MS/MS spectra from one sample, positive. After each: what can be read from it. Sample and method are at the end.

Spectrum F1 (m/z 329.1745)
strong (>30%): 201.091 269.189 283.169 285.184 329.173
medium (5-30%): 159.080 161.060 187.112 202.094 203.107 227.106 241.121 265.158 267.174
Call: Neutral losses: CH2O2 to 283.169, CH2O2 + H2O to 265.158. Ion C20H25O4+, likely [M+H]+ of C20H24O4; structure open. (p = 0.80). tR 478 s.

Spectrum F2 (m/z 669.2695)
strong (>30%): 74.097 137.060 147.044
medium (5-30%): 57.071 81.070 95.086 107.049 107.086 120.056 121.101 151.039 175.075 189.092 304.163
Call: Ion C39H41O10+, likely [M+H]+ of C39H40O10; structure open. (p = 0.76). tR 483 s.

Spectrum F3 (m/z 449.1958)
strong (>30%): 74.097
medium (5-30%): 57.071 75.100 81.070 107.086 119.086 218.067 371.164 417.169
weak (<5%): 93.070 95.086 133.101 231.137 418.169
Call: Fragments with one fitting formula: 119.086 C9H11+, 107.086 C8H11+, 81.070 C6H9+. Formula: undetermined. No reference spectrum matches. tR 487 s.

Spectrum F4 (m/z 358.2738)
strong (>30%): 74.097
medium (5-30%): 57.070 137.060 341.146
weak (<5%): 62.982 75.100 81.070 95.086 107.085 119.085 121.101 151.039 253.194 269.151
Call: Ion formula C23H36NO2+; adduct and structure open. A better scan would help confirm this. (p = 0.95). tR 492 s.

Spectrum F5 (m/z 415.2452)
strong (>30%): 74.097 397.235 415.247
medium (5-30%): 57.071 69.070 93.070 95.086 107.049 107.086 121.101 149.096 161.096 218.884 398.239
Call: Neutral losses: H2O to 397.235. Fragments with one fitting formula: 107.086 C8H11+, 107.049 C7H7O+, 95.086 C7H11+, 93.070 C7H9+, 74.097 C4H12N+, 69.070 C5H9+. Formula: undetermined. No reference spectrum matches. tR 497 s.

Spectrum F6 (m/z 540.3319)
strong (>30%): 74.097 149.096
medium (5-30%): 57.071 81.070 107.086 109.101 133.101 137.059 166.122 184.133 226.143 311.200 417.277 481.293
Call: Ion formula probably C32H46NO6+. Another ion of the same compound would help confirm this. (p = 0.67). tR 501 s.

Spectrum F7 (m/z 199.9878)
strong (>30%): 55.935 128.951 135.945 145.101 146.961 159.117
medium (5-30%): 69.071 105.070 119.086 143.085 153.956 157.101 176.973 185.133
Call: Reads as inorganic or metal-containing ion. (p = 0.80). tR 502 s.

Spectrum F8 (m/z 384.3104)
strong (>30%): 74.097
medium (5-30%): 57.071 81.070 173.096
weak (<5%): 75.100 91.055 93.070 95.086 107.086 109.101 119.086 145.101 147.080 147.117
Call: Ion formula probably C22H42NO4+. (p = 0.84). tR 503 s.

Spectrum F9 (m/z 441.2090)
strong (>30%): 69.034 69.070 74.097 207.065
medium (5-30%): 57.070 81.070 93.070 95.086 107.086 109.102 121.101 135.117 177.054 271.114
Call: Fragments with one fitting formula: 135.117 C10H15+, 109.102 C8H13+, 107.086 C8H11+, 95.086 C7H11+, 93.070 C7H9+, 81.070 C6H9+, 74.097 C4H12N+. Formula: undetermined. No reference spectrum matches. tR 503 s.

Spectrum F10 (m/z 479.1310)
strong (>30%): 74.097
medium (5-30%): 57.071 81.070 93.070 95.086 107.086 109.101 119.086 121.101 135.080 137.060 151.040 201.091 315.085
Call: Fragments with one fitting formula: 135.080 C9H11O+, 119.086 C9H11+, 109.101 C8H13+, 107.086 C8H11+, 95.086 C7H11+, 93.070 C7H9+, 81.070 C6H9+, 74.097 C4H12N+. Formula: undetermined. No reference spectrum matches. tR 505 s.

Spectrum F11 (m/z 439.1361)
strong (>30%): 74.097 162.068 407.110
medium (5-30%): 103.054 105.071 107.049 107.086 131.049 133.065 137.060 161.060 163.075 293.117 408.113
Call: Ion formula probably C22H24NaO8+. tR 507 s.

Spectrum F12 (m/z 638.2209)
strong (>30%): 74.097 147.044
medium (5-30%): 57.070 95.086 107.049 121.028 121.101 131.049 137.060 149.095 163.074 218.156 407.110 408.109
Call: Fragments with one fitting formula: 137.060 C8H9O2+, 131.049 C9H7O+, 121.028 C7H5O2+, 107.049 C7H7O+, 95.086 C7H11+, 57.070 C4H9+. Formula: undetermined. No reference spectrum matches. tR 508 s.

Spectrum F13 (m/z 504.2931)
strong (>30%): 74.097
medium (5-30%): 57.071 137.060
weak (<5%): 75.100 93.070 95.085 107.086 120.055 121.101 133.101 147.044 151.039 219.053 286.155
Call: Ion formula probably C26H43NNaO7+. Another ion of the same compound would help confirm this. (p = 0.61). tR 509 s.

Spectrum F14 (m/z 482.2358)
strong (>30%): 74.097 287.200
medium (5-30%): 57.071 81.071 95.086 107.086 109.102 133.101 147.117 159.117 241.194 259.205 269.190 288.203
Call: Fragments with one fitting formula: 109.102 C8H13+, 107.086 C8H11+, 95.086 C7H11+, 74.097 C4H12N+. Formula: undetermined. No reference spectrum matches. tR 510 s.

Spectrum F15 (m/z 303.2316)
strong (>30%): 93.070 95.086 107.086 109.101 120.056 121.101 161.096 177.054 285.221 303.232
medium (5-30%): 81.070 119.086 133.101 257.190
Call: Neutral losses: H2O to 285.221, C2H6O to 257.190. Ion formula C20H31O2+; adduct and structure open. (p = 1.00). tR 510 s.

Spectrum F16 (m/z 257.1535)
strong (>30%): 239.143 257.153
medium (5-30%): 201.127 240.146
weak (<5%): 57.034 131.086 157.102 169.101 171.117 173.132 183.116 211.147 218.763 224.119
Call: Neutral losses: H2O to 239.143. Ion C17H21O2+, likely [M+H]+ of C17H20O2; structure open. (p = 0.83). tR 512 s.

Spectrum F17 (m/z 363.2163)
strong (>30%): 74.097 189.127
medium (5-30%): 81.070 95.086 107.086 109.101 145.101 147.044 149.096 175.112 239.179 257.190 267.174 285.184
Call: Ion C21H31O5+, likely [M+H]+ of C21H30O5; structure open. (p = 0.96). tR 512 s.
Ranked candidates for C21H30O5 [M+H]+: ludongnin G, COC1OCC2(C)CCCC3(COC(=O)C45CC(CCC43)C(C)C5=O)C12 (0.07); COC1C=C(CCC2C(C)=CCC3C(C)(C(=O)O)CCCC23C)C(=O)O1 (0.04); COC1C=C(CCC2(C)C(C)CCC3(C)C(C(=O)O)=CCCC32)C(=O)O1 (0.03); COC(=O)C1(C)CCCC2(C)C3CCC(=CC(=O)O)C(C)C3C(=O)CC12 (0.03); something else (0.83)

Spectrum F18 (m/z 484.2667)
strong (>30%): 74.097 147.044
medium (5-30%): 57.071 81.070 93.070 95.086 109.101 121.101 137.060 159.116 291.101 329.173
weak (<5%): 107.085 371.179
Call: Ion formula probably C26H39NNaO6+. Another ion of the same compound would help confirm this. (p = 0.83). tR 514 s.

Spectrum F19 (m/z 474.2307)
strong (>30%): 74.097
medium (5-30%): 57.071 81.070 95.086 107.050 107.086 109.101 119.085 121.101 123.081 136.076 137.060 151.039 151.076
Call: Fragments with one fitting formula: 151.076 C9H11O2+, 123.081 C8H11O+, 119.085 C9H11+, 109.101 C8H13+, 107.086 C8H11+, 107.050 C7H7O+, 95.086 C7H11+, 74.097 C4H12N+. Candidate ion formulas, none certain: C26H36NO5S+ (87% of fragment height); C20H37NNaO10+ (87% of fragment height). If right, neutral C26H35NO5S, [M+H]+. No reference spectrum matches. tR 516 s.

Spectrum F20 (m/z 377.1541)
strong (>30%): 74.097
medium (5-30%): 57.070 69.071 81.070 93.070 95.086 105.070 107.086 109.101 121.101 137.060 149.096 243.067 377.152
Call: Fragments with one fitting formula: 109.101 C8H13+, 107.086 C8H11+, 105.070 C8H9+, 95.086 C7H11+, 93.070 C7H9+, 81.070 C6H9+. Formula: undetermined. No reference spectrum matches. tR 517 s.

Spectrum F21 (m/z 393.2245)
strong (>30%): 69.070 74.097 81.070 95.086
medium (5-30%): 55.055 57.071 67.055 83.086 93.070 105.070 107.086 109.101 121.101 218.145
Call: Ion formula probably C20H34NaO6+. The call may need more than this one scan. (p = 0.64). tR 521 s.
Ranked candidates for C20H34O6 [M+Na]+: 6-keto-PGF1a, CCCCCC(O)C=CC1C(O)CC(O)C1CC(=O)CCCCC(=O)O (0.14); 19R-Hydroxy-PGE1, CC(O)CCCC(O)C=CC1C(O)CC(=O)C1CCCCCCC(=O)O (0.03); O=C(O)CCCCCCC1OC1CCC1OC1CCCCCCC(=O)O (0.03); something else (0.80)

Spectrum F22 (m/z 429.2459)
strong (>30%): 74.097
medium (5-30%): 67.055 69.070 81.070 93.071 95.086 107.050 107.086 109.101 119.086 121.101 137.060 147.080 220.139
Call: Fragments with one fitting formula: 119.086 C9H11+, 109.101 C8H13+, 107.086 C8H11+, 107.050 C7H7O+, 95.086 C7H11+, 93.071 C7H9+, 81.070 C6H9+, 74.097 C4H12N+. Formula: undetermined. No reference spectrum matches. tR 522 s.

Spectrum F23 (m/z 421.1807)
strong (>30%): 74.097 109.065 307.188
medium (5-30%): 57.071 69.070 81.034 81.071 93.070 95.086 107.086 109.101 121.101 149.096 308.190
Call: Fragments with one fitting formula: 109.101 C8H13+, 109.065 C7H9O+, 107.086 C8H11+, 95.086 C7H11+, 93.070 C7H9+, 81.034 C5H5O+, 74.097 C4H12N+, 69.070 C5H9+. Formula: undetermined. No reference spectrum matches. tR 523 s.

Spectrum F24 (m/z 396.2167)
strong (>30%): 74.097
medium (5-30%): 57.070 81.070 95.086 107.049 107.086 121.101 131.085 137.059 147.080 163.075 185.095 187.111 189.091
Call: Ion formula probably C24H30NO4+. (p = 0.58). tR 527 s.

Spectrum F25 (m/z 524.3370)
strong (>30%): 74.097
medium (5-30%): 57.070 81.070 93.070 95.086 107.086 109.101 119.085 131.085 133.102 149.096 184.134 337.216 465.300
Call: Fragments with one fitting formula: 119.085 C9H11+, 109.101 C8H13+, 107.086 C8H11+, 95.086 C7H11+, 93.070 C7H9+, 81.070 C6H9+, 74.097 C4H12N+. Candidate ion formulas, none certain: C32H46NO5+ (80% of fragment height). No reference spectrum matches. tR 527 s.

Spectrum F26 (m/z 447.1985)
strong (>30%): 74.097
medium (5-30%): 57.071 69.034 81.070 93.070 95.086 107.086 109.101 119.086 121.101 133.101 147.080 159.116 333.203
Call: Ion formula probably C22H32NaO8+. Another ion of the same compound would help confirm this. (p = 0.87). tR 527 s.

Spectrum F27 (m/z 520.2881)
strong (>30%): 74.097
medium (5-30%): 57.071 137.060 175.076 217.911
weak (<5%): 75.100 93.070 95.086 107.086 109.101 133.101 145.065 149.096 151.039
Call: Ion formula probably C26H43NNaO8+. Another ion of the same compound would help confirm this. (p = 0.62). tR 528 s.

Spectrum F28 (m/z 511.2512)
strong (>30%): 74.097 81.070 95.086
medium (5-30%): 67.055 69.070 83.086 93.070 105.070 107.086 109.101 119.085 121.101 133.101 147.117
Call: Fragments with one fitting formula: 119.085 C9H11+, 109.101 C8H13+, 107.086 C8H11+, 105.070 C8H9+, 95.086 C7H11+, 93.070 C7H9+, 81.070 C6H9+, 74.097 C4H12N+. Formula: undetermined. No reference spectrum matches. tR 529 s.

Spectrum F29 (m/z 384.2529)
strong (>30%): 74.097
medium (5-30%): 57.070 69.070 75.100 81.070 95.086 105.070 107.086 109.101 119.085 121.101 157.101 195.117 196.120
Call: Ion formula probably C24H34NO3+. (p = 0.80). tR 532 s.

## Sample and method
Source given for the study: environmental samples
Acquired on: Q Exactive HF
Preparation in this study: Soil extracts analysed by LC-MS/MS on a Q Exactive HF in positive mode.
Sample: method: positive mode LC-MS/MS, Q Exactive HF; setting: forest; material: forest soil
Study: Tuebingen Forest Soil Meta-Metabolome
Tags: Soil, Meta-Metabolome
